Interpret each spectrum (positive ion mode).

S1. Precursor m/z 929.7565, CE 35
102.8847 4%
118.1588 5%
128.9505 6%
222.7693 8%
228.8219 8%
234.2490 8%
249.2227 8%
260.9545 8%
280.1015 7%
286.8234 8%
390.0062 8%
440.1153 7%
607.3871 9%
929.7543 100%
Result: Best ion formula, uncertain: C59H102NaO6+. A better scan would help confirm this. The spectrum may be mixed. RT = 12.1 min

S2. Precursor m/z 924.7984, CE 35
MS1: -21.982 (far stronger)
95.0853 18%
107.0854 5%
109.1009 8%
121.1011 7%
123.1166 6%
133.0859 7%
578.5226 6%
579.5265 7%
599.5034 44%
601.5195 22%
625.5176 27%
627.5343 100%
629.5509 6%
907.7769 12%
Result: Fragments with one fitting formula: 121.1011 C9H13+, 109.1009 C8H13+, 95.0853 C7H11+. RT = 12.1 min

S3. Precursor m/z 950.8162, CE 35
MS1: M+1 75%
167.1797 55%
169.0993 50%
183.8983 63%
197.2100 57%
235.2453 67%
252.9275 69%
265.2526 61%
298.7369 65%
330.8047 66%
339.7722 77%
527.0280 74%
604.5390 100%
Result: Fragments: 265.2526 C18H33O+, 167.1797 C12H23+. Best ion formula, uncertain: C61H108NO6+. Some main peaks are unassigned, so the spectrum may be mixed. RT = 12.1 min

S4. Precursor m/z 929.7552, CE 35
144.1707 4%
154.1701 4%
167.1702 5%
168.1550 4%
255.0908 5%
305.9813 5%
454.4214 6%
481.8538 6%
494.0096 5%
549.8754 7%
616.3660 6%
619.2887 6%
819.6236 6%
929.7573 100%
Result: Best ion formula, uncertain: C59H102NaO6+. A better scan would help confirm this. The spectrum may be mixed. RT = 12.2 min

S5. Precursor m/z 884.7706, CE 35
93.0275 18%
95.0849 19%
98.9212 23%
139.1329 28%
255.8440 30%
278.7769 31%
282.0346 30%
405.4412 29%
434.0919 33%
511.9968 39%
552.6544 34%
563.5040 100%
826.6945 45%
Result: Fragment formulas: 563.5040 C36H67O4+, 95.0849 C7H11+. Best ion formula, uncertain: C56H102NO6+. RT = 12.0 min

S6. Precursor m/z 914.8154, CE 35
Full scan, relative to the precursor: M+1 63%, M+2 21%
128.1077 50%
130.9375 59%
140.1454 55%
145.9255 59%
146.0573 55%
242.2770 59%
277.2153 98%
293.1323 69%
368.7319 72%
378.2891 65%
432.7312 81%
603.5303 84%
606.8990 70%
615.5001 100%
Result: Best ion formula, uncertain: C58H108NO6+. Some main peaks are unassigned, so the spectrum may be mixed. RT = 12.1 min

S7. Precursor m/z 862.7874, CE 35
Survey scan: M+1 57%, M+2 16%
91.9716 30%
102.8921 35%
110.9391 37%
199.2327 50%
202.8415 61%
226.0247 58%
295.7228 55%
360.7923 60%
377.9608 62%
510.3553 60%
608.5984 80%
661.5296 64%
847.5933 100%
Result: Best ion formula, uncertain: C54H104NO6+. A better scan would help confirm this. Some main peaks are unassigned, so the spectrum may be mixed. RT = 12.1 min

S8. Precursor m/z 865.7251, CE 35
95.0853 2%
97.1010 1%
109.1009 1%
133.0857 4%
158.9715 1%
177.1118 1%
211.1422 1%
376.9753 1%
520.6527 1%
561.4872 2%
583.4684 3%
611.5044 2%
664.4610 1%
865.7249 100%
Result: C54H98NaO6+; most likely C54H98O6 as [M+Na]+. No structure assigned. A better scan would help confirm this. (p = 0.90) The spectrum may be mixed. RT = 12.2 min

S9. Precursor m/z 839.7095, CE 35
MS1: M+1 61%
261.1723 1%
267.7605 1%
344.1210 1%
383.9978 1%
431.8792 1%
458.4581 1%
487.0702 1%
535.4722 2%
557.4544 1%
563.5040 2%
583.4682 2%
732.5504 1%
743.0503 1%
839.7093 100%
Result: Composition C52H96NaO6+; not identified further. A better scan would help confirm this. RT = 12.2 min

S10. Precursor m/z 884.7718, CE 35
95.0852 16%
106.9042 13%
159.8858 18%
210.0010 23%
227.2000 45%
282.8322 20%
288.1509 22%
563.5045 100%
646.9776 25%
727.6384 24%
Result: Best ion formula, uncertain: C56H102NO6+. RT = 12.1 min

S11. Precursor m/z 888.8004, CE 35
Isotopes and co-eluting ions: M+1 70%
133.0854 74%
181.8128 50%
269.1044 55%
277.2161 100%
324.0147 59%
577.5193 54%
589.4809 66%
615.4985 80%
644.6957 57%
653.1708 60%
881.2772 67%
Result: Fragment formulas: 589.4809 C37H65O5+, 577.5193 C37H69O4+, 277.2161 C18H29O2+. Best ion formula, uncertain: C56H106NO6+. RT = 12.0 min

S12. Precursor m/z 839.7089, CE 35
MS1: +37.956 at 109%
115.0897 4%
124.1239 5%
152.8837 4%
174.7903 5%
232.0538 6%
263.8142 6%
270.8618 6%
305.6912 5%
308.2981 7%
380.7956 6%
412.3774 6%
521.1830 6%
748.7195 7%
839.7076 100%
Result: Best ion formula, uncertain: C54H95O6+. A better scan would help confirm this. RT = 12.1 min

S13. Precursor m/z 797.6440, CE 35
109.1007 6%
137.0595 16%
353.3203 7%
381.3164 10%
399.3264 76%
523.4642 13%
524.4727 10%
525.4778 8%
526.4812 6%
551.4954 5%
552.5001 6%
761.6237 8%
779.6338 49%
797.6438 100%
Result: Possibly a dimer of the ion at 399.3264. Mass differences fit H2O to 779.6338. Fragments with one fitting formula: 109.1007 C8H13+. The spectrum may be mixed. RT = 12.0 min

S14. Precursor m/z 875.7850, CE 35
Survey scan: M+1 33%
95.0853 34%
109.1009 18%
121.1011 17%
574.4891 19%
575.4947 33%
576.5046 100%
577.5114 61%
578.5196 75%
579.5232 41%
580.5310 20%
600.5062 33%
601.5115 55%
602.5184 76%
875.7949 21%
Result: Best ion formula, uncertain: C54H103N2O6+. RT = 12.2 min

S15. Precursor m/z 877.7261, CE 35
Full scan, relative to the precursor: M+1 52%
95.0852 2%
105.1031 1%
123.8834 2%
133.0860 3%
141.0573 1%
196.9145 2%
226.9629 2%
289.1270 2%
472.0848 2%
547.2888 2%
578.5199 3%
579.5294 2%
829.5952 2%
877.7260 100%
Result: Best ion formula, uncertain: C57H97O6+. A better scan would help confirm this. RT = 12.2 min

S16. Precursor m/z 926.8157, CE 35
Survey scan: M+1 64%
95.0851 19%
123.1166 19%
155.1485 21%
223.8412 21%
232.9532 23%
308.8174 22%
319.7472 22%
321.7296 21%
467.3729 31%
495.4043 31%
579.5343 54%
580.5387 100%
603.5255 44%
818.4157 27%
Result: Fragments: 579.5343 C37H71O4+, 495.4043 C30H55O5+, 467.3729 C28H51O5+, 123.1166 C9H15+, 95.0851 C7H11+. Best ion formula, uncertain: C59H108NO6+. RT = 12.2 min

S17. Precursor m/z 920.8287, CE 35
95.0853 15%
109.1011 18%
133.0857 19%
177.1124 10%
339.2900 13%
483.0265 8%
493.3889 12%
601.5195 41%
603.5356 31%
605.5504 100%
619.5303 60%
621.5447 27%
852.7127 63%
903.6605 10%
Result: Fragment formulas: 619.5303 C39H71O5+, 605.5504 C39H73O4+, 603.5356 C39H71O4+. Best ion formula, uncertain: C57H110NO7+. The spectrum may be mixed. RT = 12.0 min

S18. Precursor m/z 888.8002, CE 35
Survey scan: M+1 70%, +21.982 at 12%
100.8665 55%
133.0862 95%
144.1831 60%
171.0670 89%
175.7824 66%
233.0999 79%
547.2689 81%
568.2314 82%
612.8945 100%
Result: Composition C56H106NO6+; not identified further. A better scan would help confirm this. Some main peaks are unassigned, so the spectrum may be mixed. RT = 12.1 min

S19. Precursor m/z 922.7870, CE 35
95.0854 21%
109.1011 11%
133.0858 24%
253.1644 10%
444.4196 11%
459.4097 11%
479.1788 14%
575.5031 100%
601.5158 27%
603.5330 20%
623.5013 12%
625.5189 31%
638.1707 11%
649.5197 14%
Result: Fragments with one fitting formula: 109.1011 C8H13+, 95.0854 C7H11+. The spectrum may be mixed. RT = 12.0 min

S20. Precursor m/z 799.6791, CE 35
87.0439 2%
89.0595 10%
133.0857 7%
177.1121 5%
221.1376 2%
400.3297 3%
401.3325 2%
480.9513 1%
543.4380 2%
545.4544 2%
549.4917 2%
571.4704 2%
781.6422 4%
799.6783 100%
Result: Best ion formula, uncertain: C49H92NaO6+. The spectrum may be mixed. RT = 12.0 min

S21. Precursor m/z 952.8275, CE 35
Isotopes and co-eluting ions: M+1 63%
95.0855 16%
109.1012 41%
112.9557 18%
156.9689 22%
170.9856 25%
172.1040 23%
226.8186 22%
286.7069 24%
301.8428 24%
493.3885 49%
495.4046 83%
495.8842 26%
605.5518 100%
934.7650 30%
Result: Best ion formula, uncertain: C61H108NO6+. What was isolated is the M+2 isotope of that ion. (p = 0.62). RT = 12.1 min

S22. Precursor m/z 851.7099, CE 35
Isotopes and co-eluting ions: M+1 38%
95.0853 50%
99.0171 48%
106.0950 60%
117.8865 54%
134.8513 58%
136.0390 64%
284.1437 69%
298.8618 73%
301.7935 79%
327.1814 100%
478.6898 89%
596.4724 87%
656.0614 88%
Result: Composition C53H96NaO6+; not identified further. A better scan would help confirm this. Some main peaks are unassigned, so the spectrum may be mixed. RT = 12.1 min

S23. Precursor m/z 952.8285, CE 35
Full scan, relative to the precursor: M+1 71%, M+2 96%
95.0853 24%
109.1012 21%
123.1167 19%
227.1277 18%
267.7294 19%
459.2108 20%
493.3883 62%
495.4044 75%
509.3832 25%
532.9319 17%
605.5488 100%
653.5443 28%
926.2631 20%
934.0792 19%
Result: C61H110NO6+; most likely C61H106O6 as [M+NH4]+. No structure assigned. A better scan would help confirm this. (p = 0.87). RT = 12.2 min

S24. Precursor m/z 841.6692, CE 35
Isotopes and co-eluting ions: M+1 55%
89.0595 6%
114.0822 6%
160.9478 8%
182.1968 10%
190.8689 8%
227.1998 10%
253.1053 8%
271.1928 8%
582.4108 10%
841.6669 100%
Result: Composition C51H94KO6+; not identified further. This ion alone may not settle the call. RT = 12.0 min

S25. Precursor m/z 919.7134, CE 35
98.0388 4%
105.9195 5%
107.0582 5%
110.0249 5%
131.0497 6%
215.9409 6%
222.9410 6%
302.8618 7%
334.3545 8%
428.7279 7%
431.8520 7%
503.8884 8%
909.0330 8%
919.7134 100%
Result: Composition C57H100KO6+; not identified further. This ion alone may not settle the call. RT = 12.1 min

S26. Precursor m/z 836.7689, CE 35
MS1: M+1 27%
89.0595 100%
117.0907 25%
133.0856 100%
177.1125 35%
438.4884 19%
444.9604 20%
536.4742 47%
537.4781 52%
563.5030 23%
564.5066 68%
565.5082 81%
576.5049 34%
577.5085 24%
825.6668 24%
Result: Fragments with one fitting formula: 117.0907 C6H13O2+, 89.0595 C4H9O2+. Often a marker: 89.0595 (polyethylene glycol unit); isomers are possible. RT = 12.1 min

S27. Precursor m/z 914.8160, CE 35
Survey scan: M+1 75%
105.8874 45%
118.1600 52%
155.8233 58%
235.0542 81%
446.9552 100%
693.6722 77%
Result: Best ion formula, uncertain: C58H108NO6+. Some main peaks are unassigned, so the spectrum may be mixed. RT = 12.2 min

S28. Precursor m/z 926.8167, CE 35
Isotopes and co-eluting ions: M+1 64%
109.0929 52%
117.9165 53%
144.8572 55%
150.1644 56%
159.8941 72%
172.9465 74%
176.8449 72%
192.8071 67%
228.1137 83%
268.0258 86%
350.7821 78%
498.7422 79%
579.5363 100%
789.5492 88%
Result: Best ion formula, uncertain: C59H108NO6+. Some main peaks are unassigned, so the spectrum may be mixed. RT = 12.0 min

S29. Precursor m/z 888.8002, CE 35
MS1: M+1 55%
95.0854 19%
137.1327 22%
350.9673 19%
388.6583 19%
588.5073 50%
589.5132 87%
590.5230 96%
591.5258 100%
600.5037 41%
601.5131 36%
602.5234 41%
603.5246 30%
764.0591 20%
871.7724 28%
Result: Mass differences fit NH3 to 871.7724. Composition C56H106NO6+; not identified further. RT = 12.2 min

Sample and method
Source: Homo sapiens
Acquired on: Obitrap ID-X Tribrid
Method: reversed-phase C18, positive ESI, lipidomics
Material: tibial bone
Time: 834 days post-mortem
Decomposition stage: Skeletonised
Clinical group: deceased body donor
Data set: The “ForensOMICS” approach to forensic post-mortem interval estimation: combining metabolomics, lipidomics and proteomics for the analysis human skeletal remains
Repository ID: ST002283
